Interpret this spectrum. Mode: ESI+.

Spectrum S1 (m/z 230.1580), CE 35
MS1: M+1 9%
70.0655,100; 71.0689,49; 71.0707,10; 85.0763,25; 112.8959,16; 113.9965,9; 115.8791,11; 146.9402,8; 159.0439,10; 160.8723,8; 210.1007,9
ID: Ion formula C11H21N2O3+; adduct and structure open. The selected precursor is its M+1 isotope peak. RT = 5.2 min

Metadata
Organism or sample type: Vibrio cholerae
Mass spectrometer: Thermo Fusion Orbitrap
Method: hilic pos
Strain: N16961 background
Material: bacterial cells
Sample: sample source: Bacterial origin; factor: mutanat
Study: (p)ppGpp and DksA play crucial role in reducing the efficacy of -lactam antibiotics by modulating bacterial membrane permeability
